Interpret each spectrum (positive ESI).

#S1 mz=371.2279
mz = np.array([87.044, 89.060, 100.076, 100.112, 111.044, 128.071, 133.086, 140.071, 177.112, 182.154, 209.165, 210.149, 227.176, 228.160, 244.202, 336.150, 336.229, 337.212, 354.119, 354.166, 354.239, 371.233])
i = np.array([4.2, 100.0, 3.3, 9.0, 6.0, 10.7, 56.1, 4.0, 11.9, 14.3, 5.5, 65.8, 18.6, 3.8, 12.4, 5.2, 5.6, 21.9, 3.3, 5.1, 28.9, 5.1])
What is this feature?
[M+H]+ of C16H34O9; probably Octaethylene glycol, OCCOCCOCCOCCOCCOCCOCCOCCO or a near isomer. Observed at 3.3 min.

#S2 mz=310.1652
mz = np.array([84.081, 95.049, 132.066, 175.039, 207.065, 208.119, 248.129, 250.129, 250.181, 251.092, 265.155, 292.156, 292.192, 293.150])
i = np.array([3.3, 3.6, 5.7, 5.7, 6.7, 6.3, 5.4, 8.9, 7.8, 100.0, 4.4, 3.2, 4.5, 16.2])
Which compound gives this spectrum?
[M]+ of C16H24NO5, probably Sinapine, COc1cc(C=CC(=O)OCC[N+](C)(C)C)cc(OC)c1O. Likely class: Cinnamic acids and derivatives. Confidence 0.87. Observed at 3.5 min.
Peak formulas, by exact mass: 132.066 = C5H10NO3+; 207.065 = C11H11O4+ (piece *C(=O)C=Cc1cc(OC)c(O)c(OC)c1); 248.129 = C14H18NO3+ (C2H6O2 lost); 251.092 = C13H15O5+ (piece *CCOC(=O)C=Cc1cc(OC)c(O)c(OC)c1)
Chance of each structure for C16H24NO5 [M]+: Sinapine, COc1cc(C=CC(=O)OCC[N+](C)(C)C)cc(OC)c1O: 87%; other: 13%

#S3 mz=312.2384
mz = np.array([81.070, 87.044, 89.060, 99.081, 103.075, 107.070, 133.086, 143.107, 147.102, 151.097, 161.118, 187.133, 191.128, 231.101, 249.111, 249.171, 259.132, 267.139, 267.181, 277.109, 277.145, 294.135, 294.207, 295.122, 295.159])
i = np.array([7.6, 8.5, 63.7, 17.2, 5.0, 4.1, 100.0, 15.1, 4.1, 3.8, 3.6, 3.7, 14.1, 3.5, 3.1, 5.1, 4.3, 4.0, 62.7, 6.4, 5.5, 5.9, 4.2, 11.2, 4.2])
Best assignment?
Likely formula C14H30O6 ([M+NH4]+, ion C14H34NO6+). Likely class: Organooxygen compounds. A better scan would help confirm this. Confidence 0.86. Observed at 3.6 min.
Peak formulas, by exact mass: 81.070 = C6H9+; 87.044 = C4H7O2+; 89.060 = C4H9O2+; 99.081 = C6H11O+; 103.075 = C5H11O2+; 107.070 = C4H11O3+; 133.086 = C6H13O3+; 143.107 = C8H15O2+; 147.102 = C7H15O3+; 249.171 = C12H25O5+ (C2H9NO lost); 267.181 = C12H27O6+ (C2H7N lost)

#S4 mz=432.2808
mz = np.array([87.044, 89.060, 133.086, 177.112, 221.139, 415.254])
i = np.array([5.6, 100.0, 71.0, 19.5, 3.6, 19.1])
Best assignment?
[M+NH4]+ of C18H38O10, probably Nonaethylene glycol, OCCOCCOCCOCCOCCOCCOCCOCCOCCO. Likely class: Organooxygen compounds. Confidence 0.88. Observed at 3.6 min.
Peak formulas, by exact mass: 87.044 = C4H7O2+; 89.060 = C4H9O2+ (piece *CCOCCO); 133.086 = C6H13O3+ (piece *CCOCCOCCO); 177.112 = C8H17O4+ (piece *CCOCCOCCOCCO); 415.254 = C18H39O10+ (NH3 lost)
Chance of each structure for C18H38O10 [M+NH4]+: Nonaethylene glycol, OCCOCCOCCOCCOCCOCCOCCOCCOCCO: 88%; other: 12%

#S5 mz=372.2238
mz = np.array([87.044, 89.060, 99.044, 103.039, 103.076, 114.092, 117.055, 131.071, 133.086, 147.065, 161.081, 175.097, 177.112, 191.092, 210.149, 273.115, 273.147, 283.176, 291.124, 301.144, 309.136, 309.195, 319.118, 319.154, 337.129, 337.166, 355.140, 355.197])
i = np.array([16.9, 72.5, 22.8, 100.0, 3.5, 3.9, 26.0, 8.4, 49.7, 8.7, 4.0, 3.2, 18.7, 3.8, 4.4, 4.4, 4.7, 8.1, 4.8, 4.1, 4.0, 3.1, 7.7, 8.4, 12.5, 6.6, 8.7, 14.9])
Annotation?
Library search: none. Ranked ion formulas (unconfirmed): C15H34NO9+ (score 0.65, explains 73%). The first would be C15H30O9 as [M+NH4]+. If C15H34NO9+: peaks explained: 355.197 C15H31O9+, 283.176 C12H27O7+, 210.149 C12H20NO2+, 177.112 C8H17O4+, 161.081 C7H13O4+, 147.065 C6H11O4+, 133.086 C6H13O3+, 131.071 C6H11O3+, 117.055 C5H9O3+, 103.039 C4H7O3+, 99.044 C5H7O2+, 89.060 C4H9O2+, 87.044 C4H7O2+. Mass differences fit NH3 to 355.197. Observed at 3.6 min.

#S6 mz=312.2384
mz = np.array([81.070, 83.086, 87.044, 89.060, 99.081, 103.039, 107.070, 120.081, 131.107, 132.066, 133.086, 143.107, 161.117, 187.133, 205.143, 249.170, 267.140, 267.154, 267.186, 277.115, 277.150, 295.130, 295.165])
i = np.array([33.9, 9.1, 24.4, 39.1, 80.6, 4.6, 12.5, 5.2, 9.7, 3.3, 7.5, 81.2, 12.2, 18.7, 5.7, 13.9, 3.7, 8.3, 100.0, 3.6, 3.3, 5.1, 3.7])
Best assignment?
Likely formula C14H30O6 ([M+NH4]+, ion C14H34NO6+). Confidence 0.91. Observed at 3.7 min.
Peak formulas, by exact mass: 81.070 = C6H9+; 83.086 = C6H11+; 87.044 = C4H7O2+; 89.060 = C4H9O2+; 99.081 = C6H11O+; 103.039 = C4H7O3+; 107.070 = C4H11O3+; 131.107 = C7H15O2+; 133.086 = C6H13O3+; 143.107 = C8H15O2+; 161.117 = C8H17O3+; 249.170 = C12H25O5+ (C2H9NO lost)

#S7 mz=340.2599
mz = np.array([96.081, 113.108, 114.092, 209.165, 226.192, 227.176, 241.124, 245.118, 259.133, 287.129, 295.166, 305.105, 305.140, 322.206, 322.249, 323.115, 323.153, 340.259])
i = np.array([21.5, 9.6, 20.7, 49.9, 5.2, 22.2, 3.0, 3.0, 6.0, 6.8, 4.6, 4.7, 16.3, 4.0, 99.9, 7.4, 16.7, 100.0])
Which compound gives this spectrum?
[M+H]+ of C18H33N3O3; best candidate, uncertain: O=C1CCCCCNC(=O)CCCCCNC(=O)CCCCCN1. Likely class: Lactams. Confidence 0.67. Observed at 3.7 min.
Peak formulas, by exact mass: 96.081 = C6H10N+; 113.108 = C6H13N2+; 114.092 = C6H12NO+; 209.165 = C12H21N2O+; 226.192 = C12H24N3O+; 227.176 = C12H23N2O2+; 322.249 = C18H32N3O2+ (H2O lost); 340.259 = precursor
Chance of each structure: O=C1CCCCCNC(=O)CCCCCNC(=O)CCCCCN1 as [M+H]+: 67%; 6-[6-(6-aminohexanoylamino)hexanoylamino]hexanoic acid, NCCCCCC(=O)NCCCCCC(=O)NCCCCCC(=O)O as [M+H-H2O]+: 3%; other: 30%

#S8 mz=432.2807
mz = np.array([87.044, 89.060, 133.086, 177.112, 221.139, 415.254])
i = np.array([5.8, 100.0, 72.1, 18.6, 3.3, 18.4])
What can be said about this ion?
[M+NH4]+ of C18H38O10, probably Nonaethylene glycol, OCCOCCOCCOCCOCCOCCOCCOCCOCCO. Likely class: Organooxygen compounds. Confidence 0.88. Observed at 3.7 min.
Peak formulas, by exact mass: 87.044 = C4H7O2+; 89.060 = C4H9O2+ (piece *CCOCCO); 133.086 = C6H13O3+ (piece *CCOCCOCCO); 177.112 = C8H17O4+ (piece *CCOCCOCCOCCO); 415.254 = C18H39O10+ (NH3 lost)
Chance of each structure for C18H38O10 [M+NH4]+: Nonaethylene glycol, OCCOCCOCCOCCOCCOCCOCCOCCOCCO: 88%; other: 12%

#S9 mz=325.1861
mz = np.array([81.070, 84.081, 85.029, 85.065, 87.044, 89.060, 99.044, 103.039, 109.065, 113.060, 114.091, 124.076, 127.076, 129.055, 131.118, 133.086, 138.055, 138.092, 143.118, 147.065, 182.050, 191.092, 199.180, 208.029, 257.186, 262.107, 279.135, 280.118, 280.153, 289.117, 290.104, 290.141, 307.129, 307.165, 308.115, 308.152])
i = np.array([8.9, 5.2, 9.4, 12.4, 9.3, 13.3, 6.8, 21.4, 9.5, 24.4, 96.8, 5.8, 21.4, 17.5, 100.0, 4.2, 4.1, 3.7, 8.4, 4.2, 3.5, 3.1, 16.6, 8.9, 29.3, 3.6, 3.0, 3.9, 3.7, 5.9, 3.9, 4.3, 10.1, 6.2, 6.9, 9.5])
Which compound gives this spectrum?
Ion formula C14H29O8+; adduct and structure open. A better scan would help confirm this. Much of the strong signal is not assigned to this ion. Observed at 3.8 min.

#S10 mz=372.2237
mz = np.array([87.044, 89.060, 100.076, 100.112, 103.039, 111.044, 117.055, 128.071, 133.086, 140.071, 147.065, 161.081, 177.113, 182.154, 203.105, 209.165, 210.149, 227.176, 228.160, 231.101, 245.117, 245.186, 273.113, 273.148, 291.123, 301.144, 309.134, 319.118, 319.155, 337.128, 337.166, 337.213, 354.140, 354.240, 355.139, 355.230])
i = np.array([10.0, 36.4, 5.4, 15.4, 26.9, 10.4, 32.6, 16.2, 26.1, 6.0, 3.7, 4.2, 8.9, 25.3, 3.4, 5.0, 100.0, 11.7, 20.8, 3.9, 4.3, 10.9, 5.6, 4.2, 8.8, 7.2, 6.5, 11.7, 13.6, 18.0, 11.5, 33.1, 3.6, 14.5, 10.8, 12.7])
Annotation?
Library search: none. Formula: undetermined. Small ions: 140.071 C7H10NO2+, 133.086 C6H13O3+, 128.071 C6H10NO2+, 117.055 C5H9O3+, 111.044 C6H7O2+, 103.039 C4H7O3+, 100.112 C6H14N+, 100.076 C5H10NO+, 89.060 C4H9O2+, 87.044 C4H7O2+. Often a marker: 133.086 (polyethylene glycol unit), 89.060 (polyethylene glycol unit); isomers are possible. Observed at 3.8 min.

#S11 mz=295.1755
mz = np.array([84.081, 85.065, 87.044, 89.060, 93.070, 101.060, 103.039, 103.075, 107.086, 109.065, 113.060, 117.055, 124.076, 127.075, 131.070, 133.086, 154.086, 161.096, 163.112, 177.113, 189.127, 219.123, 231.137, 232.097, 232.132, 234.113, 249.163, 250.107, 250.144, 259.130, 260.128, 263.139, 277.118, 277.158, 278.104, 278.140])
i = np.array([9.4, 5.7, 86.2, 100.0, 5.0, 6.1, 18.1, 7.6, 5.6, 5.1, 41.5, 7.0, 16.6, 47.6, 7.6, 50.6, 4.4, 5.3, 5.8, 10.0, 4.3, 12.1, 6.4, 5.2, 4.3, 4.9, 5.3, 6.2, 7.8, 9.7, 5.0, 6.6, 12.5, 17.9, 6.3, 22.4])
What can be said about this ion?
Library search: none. Ranked ion formulas (unconfirmed): C13H27O7+ (score 0.38, explains 66%). Small ions: 133.086 C6H13O3+, 131.070 C6H11O3+, 124.076 C7H10NO+, 117.055 C5H9O3+, 103.075 C5H11O2+, 103.039 C4H7O3+, 101.060 C5H9O2+, 93.070 C7H9+, 89.060 C4H9O2+, 87.044 C4H7O2+, 85.065 C5H9O+, 84.081 C5H10N+. Often a marker: 133.086 (polyethylene glycol unit), 89.060 (polyethylene glycol unit); isomers are possible. Observed at 3.8 min.

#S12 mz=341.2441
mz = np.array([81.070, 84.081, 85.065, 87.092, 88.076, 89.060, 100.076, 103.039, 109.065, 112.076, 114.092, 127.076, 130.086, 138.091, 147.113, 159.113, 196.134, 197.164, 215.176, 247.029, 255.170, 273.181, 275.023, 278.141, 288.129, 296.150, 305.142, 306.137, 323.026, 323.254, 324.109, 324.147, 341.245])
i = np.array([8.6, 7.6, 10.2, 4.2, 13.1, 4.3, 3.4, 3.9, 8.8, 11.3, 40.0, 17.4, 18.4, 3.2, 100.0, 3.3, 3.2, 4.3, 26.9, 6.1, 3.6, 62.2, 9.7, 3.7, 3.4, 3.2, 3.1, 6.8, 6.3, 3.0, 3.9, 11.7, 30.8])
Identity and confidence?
Likely formula C18H32N2O4 ([M+H]+, ion C18H33N2O4+). Confidence 0.79. Observed at 3.9 min.
Peak formulas, by exact mass: 81.070 = C6H9+; 84.081 = C5H10N+; 85.065 = C5H9O+; 87.092 = C4H11N2+; 88.076 = C4H10NO+; 109.065 = C7H9O+; 112.076 = C6H10NO+; 114.092 = C6H12NO+; 127.076 = C7H11O2+; 130.086 = C6H12NO2+; 147.113 = C6H15N2O2+; 197.164 = C11H21N2O+; 215.176 = C11H23N2O2+; 273.181 = C13H25N2O4+ (C5H8 lost); 341.245 = precursor

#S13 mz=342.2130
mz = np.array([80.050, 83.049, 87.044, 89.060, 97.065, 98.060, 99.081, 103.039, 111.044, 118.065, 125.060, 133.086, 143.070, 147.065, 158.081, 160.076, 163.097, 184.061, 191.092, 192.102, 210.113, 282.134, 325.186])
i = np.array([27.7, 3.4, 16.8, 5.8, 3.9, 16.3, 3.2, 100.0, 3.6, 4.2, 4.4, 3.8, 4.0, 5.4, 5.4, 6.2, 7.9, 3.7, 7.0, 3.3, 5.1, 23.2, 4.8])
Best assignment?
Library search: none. Ranked ion formulas (unconfirmed): C14H32NO8+ (score 0.72, explains 88%). If C14H32NO8+: main product ions: 325.186 C14H29O8+, 210.113 C11H16NO3+, 163.097 C7H15O4+, 160.076 C10H10NO+, 158.081 C7H12NO3+, 147.065 C6H11O4+, 143.070 C7H11O3+, 125.060 C7H9O2+, 103.039 C4H7O3+, 89.060 C4H9O2+, 87.044 C4H7O2+. Observed at 3.9 min.

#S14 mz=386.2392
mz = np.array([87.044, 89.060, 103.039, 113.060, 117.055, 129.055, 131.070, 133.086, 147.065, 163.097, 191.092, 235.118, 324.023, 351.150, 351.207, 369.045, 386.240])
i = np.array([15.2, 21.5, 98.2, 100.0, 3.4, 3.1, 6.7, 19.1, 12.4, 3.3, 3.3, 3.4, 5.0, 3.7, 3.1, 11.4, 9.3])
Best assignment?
Likely formula C16H32O9 ([M+NH4]+, ion C16H36NO9+). Confidence 0.90. Observed at 3.9 min.
Peak formulas, by exact mass: 87.044 = C4H7O2+; 89.060 = C4H9O2+; 103.039 = C4H7O3+; 113.060 = C6H9O2+; 131.070 = C6H11O3+; 133.086 = C6H13O3+; 147.065 = C6H11O4+; 386.240 = precursor

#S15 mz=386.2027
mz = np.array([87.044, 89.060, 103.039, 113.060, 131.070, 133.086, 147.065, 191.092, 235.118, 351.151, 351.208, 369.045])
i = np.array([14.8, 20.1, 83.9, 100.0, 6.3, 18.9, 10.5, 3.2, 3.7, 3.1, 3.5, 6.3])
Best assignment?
Likely formula C15H28O10 ([M+NH4]+, ion C15H32NO10+). Confidence 0.86. Observed at 3.9 min.
Peak formulas, by exact mass: 87.044 = C4H7O2+; 89.060 = C4H9O2+; 103.039 = C4H7O3+; 113.060 = C6H9O2+; 131.070 = C6H11O3+; 133.086 = C6H13O3+; 147.065 = C6H11O4+
Chance of each structure for C15H28O10 [M+NH4]+: COC(=O)COCCOCCOCCOCCOCCOCC(=O)O: 26%; other: 74%

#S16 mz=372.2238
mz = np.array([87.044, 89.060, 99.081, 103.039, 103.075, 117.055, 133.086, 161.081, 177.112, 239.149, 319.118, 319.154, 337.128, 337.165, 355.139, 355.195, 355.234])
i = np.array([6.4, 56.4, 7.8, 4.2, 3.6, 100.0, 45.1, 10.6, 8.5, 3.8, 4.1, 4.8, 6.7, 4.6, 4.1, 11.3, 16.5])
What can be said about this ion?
[M+NH4]+ of C15H30O9, probably COC(=O)COCCOCCOCCOCCOCCOCCO. Likely class: Carboxylic acids and derivatives. Confidence 0.71. Observed at 4.0 min.
Peak formulas, by exact mass: 87.044 = C4H7O2+; 89.060 = C4H9O2+ (piece *CCOCCO); 99.081 = C6H11O+; 103.039 = C4H7O3+; 117.055 = C5H9O3+; 133.086 = C6H13O3+ (piece *CCOCCOCCO); 161.081 = C7H13O4+; 177.112 = C8H17O4+ (piece *CCOCCOCCOCCO)
Chance of each structure for C15H30O9 [M+NH4]+: COC(=O)COCCOCCOCCOCCOCCOCCO: 71%; O=C(O)CCOCCOCCOCCOCCOCCOCCO: 5%; other: 24%

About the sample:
Source given for the study: Ocean Environmental Samples
Instrument: Q Exactive
Method: Q Exactive
Data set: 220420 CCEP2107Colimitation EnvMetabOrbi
